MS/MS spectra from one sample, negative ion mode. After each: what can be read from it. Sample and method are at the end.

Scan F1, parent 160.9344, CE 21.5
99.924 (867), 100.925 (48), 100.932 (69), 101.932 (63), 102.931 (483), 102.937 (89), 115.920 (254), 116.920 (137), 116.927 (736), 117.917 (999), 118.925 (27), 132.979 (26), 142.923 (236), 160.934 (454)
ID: Reads as inorganic or metal-containing ion. Estimated probability 0.80. The spectrum may be mixed. RT 273 s.

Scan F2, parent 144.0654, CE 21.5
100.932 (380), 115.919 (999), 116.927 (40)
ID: Reads as inorganic or metal-containing ion. Estimated probability 0.80. RT 277 s.

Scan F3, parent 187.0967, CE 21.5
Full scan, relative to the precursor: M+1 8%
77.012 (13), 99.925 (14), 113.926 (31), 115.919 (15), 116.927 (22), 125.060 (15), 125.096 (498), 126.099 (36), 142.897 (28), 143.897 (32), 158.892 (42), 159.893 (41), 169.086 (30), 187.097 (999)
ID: Reads as inorganic or metal-containing ion. A better scan would help confirm this. Estimated probability 0.78. RT 273 s.

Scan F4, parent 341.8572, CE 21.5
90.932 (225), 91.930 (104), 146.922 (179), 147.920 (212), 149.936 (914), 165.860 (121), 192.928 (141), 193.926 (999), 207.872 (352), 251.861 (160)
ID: Reads as inorganic or metal-containing ion. Estimated probability 0.80. RT 275 s.

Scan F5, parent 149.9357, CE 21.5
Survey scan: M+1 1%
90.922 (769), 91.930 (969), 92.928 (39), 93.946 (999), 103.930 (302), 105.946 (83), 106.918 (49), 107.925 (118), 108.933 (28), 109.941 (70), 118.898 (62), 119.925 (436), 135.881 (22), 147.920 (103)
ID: Reads as inorganic or metal-containing ion. Estimated probability 0.80. RT 273 s.

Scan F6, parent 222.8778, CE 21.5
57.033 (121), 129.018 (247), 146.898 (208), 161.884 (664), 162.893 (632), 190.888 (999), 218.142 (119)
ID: Reads as inorganic or metal-containing ion. Estimated probability 0.80. RT 274 s.

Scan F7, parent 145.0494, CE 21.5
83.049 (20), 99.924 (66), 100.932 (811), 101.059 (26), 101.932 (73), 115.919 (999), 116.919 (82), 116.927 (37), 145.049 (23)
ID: Reads as inorganic or metal-containing ion. Estimated probability 0.80. The spectrum may be mixed. RT 272 s.

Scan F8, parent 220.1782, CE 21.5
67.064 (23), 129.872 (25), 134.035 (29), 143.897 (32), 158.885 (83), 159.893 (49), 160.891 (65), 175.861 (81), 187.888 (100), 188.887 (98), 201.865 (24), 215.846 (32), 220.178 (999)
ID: Reads as inorganic or metal-containing ion. Estimated probability 0.80. RT 272 s.

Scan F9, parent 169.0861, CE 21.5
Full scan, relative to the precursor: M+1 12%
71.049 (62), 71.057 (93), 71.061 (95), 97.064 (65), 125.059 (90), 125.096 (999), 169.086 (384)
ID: Mass differences fit CO2 to 125.096. Formula: undetermined. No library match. RT 277 s.

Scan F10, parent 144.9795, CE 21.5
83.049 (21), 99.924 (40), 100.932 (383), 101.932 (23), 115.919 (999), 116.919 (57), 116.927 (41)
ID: Reads as inorganic or metal-containing ion. Estimated probability 0.80. The spectrum may be mixed. RT 272 s.

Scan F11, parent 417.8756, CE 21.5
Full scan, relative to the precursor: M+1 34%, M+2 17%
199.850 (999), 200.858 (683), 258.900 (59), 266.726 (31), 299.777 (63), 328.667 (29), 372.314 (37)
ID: Reads as inorganic or metal-containing ion. Estimated probability 0.80. RT 271 s.

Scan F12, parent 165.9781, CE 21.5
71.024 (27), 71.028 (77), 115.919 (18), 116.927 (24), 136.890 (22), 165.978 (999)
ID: Reads as inorganic or metal-containing ion. Estimated probability 0.80. RT 273 s.

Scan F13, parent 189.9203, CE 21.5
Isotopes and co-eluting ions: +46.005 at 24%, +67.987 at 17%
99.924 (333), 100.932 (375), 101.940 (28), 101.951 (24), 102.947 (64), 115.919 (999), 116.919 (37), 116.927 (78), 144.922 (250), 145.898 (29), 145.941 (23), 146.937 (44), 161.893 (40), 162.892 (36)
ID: Reads as inorganic or metal-containing ion. Estimated probability 0.80. RT 276 s.

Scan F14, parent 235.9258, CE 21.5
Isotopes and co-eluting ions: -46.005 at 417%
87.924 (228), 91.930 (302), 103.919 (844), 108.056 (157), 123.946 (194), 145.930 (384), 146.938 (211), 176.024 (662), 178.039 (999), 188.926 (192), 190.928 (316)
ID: Reads as inorganic or metal-containing ion. Estimated probability 0.80. RT 276 s.

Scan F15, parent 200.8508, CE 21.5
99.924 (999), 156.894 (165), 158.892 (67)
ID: Reads as inorganic or metal-containing ion. A better scan would help confirm this. Estimated probability 0.78. The spectrum may be mixed. RT 273 s.

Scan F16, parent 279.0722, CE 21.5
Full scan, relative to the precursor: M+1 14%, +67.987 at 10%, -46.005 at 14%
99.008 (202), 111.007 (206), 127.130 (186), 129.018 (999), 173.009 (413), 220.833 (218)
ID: Ion formula C10H15O9-; adduct and structure open. RT 276 s.

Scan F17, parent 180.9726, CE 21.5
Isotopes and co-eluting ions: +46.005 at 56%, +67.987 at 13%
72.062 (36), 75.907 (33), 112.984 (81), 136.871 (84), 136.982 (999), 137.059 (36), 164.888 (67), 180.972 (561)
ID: Reads as inorganic or metal-containing ion. Estimated probability 0.80. RT 274 s.

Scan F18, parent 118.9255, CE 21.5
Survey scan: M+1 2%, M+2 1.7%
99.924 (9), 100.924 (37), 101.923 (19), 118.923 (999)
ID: Reads as inorganic or metal-containing ion. Estimated probability 0.80. RT 273 s.

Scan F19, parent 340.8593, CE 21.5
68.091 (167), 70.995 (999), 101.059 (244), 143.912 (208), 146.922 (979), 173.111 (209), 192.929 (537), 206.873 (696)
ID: Reads as inorganic or metal-containing ion. Estimated probability 0.80. RT 272 s.

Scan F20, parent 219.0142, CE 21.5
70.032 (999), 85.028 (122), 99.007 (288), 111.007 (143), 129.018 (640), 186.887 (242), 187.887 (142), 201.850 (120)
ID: Ion formula C7H7O8-; adduct and structure open. May be an in-source fragment. The spectrum may be mixed. RT 273 s.

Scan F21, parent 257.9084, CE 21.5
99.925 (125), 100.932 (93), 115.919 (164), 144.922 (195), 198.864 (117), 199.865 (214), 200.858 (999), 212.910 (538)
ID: Reads as inorganic or metal-containing ion. Estimated probability 0.80. RT 276 s.

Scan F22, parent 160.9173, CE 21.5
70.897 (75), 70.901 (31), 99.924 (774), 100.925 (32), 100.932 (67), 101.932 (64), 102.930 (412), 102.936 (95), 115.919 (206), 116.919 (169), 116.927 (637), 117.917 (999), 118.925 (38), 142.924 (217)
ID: Reads as inorganic or metal-containing ion. Estimated probability 0.80. The spectrum may be mixed. RT 277 s.

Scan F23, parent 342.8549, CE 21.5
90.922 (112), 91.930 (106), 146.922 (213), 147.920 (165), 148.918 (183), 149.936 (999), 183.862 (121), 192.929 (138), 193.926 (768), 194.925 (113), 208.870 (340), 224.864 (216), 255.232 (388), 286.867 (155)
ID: Reads as inorganic or metal-containing ion. Estimated probability 0.80. RT 275 s.

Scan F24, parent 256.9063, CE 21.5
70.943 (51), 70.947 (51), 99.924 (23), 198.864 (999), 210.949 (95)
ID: Reads as inorganic or metal-containing ion. A better scan would help confirm this. Estimated probability 0.78. RT 273 s.

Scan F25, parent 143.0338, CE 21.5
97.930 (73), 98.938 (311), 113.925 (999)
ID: Reads as inorganic or metal-containing ion. Estimated probability 0.80. The spectrum may be mixed. RT 272 s.

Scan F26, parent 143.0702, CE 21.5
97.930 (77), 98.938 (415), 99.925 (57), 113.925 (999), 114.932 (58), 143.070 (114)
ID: Reads as inorganic or metal-containing ion. Estimated probability 0.80. The spectrum may be mixed. RT 277 s.

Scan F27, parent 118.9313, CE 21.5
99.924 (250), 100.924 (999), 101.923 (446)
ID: Reads as inorganic or metal-containing ion. Estimated probability 0.80. The spectrum may be mixed. RT 272 s.

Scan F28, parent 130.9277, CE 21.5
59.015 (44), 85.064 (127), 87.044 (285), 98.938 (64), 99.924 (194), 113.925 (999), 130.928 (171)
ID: Reads as inorganic or metal-containing ion. Estimated probability 0.80. RT 275 s.

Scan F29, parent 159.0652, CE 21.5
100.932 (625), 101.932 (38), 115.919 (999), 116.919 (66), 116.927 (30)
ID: Reads as inorganic or metal-containing ion. Estimated probability 0.80. The spectrum may be mixed. RT 277 s.

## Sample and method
Species: Solanum lycopersicum
Mass spectrometer: Thermo Q Exactive Plus Orbitrap
Study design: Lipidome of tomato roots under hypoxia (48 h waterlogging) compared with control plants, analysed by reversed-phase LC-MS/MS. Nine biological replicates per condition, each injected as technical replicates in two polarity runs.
Method: C30 reversed phase, negative mode
Material: roots
Extract: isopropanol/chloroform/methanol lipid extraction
Strain: Moneymaker
Treatment: hypoxia (48 h waterlogging)
Dataset: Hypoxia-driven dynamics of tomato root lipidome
